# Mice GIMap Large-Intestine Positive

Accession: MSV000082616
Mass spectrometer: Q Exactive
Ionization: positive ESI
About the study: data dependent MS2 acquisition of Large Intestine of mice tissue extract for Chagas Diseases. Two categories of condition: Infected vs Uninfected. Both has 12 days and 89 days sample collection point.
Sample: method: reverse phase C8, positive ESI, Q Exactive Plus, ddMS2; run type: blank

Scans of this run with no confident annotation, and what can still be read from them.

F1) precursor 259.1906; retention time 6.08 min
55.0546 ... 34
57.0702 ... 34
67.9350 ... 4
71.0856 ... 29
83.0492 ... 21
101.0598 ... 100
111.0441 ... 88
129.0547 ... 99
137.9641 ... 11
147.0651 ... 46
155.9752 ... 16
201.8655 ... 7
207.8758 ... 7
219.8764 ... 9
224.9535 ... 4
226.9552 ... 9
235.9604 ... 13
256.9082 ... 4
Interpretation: Likely Mono(2-ethylhexyl) adipate, CCCCC(CC)COC(=O)CCCCC(=O)O or a close isomer (C14H26O4, [M+H]+). Class: Fatty Acyls. Estimated probability 0.81.
Peak formulas, by exact mass: 55.0546 C4H7+ | 57.0702 C4H9+ | 71.0856 C5H11+ (C9H16O4 lost) | 83.0492 C5H7O+ (C9H20O3 lost) | 101.0598 C5H9O2+ (C9H18O2 lost) | 111.0441 C6H7O2+ (C8H20O2 lost) | 129.0547 C6H9O3+ (C8H18O lost) | 147.0651 C6H11O4+ (C8H16 lost)
Ranked candidates for C14H26O4 [M+H]+: Mono(2-ethylhexyl) adipate, CCCCC(CC)COC(=O)CCCCC(=O)O, p=20% | Diisobutyl adipate, CC(C)COC(=O)CCCCC(=O)OCC(C)C, p=4% | none of these, p=76%

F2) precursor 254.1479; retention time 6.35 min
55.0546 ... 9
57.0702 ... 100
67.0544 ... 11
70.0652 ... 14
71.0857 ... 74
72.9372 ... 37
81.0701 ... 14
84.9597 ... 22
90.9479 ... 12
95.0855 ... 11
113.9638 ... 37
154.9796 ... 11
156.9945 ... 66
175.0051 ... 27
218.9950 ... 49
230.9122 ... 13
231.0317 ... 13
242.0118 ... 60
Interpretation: By mass alone: 95.0855 C7H11+, 81.0701 C6H9+, 71.0857 C5H11+, 70.0652 C4H8N+, 67.0544 C5H7+, 57.0702 C4H9+, 55.0546 C4H7+. Formula: undetermined. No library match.

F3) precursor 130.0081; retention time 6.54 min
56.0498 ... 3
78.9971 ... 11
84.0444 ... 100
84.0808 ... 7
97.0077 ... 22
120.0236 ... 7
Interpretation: Formula: undetermined. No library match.

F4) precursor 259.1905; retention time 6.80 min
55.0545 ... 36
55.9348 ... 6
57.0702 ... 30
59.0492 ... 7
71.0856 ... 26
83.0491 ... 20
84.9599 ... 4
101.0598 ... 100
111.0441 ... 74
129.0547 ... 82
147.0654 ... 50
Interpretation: Likely Mono(2-ethylhexyl) adipate, CCCCC(CC)COC(=O)CCCCC(=O)O or a close isomer (C14H26O4, [M+H]+). Class: Fatty Acyls. Estimated probability 0.83.
Peak formulas, by exact mass: 55.0545 C4H7+ | 57.0702 C4H9+ | 59.0492 C3H7O+ | 71.0856 C5H11+ (C9H16O4 lost) | 83.0491 C5H7O+ (C9H20O3 lost) | 101.0598 C5H9O2+ (C9H18O2 lost) | 111.0441 C6H7O2+ (C8H20O2 lost) | 129.0547 C6H9O3+ (C8H18O lost) | 147.0654 C6H11O4+ (C8H16 lost)
Ranked candidates for C14H26O4 [M+H]+: Mono(2-ethylhexyl) adipate, CCCCC(CC)COC(=O)CCCCC(=O)O, p=20% | Diisobutyl adipate, CC(C)COC(=O)CCCCC(=O)OCC(C)C, p=4% | none of these, p=76%

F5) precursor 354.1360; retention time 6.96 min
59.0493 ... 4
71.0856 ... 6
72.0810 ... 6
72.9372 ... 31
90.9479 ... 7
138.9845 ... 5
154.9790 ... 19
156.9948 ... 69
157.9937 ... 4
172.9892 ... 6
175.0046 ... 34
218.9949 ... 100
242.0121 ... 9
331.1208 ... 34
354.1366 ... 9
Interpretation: By mass alone: 72.0810 C4H10N+, 71.0856 C5H11+. Formula: undetermined. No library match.

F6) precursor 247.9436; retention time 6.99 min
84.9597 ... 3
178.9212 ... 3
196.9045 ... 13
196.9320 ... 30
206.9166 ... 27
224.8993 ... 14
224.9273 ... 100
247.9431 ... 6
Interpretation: Likely inorganic or metal-containing ion. Estimated probability 0.80.

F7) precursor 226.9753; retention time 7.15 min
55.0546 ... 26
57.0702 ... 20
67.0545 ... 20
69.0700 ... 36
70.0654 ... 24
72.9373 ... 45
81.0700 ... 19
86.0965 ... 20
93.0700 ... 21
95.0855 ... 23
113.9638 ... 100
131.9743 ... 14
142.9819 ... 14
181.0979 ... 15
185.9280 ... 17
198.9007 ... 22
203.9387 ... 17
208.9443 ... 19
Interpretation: Formula: undetermined. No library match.

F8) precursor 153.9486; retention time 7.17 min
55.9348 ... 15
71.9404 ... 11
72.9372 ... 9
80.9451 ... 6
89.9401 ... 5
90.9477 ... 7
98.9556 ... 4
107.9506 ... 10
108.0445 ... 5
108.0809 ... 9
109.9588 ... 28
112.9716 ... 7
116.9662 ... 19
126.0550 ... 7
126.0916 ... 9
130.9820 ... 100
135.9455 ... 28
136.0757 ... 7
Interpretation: Likely inorganic or metal-containing ion. This scan alone may not settle the call. Estimated probability 0.78.

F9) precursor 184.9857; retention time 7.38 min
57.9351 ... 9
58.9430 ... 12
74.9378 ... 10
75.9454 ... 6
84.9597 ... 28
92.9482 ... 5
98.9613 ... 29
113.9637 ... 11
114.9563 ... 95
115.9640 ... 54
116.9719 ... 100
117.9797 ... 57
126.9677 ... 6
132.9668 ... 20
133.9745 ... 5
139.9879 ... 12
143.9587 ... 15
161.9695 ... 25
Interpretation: Likely inorganic or metal-containing ion. Estimated probability 0.80.

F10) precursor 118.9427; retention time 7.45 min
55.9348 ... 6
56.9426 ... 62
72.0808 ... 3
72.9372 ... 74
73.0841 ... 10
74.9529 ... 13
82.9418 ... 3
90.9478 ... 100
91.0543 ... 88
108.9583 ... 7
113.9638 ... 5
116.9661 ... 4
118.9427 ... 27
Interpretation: Likely inorganic or metal-containing ion. Estimated probability 0.80.

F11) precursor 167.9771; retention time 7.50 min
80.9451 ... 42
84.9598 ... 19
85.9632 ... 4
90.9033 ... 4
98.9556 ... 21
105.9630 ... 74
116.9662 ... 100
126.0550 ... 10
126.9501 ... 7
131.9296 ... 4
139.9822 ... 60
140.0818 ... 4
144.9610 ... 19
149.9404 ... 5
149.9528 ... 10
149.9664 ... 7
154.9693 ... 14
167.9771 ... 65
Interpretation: Likely inorganic or metal-containing ion. Estimated probability 0.80.
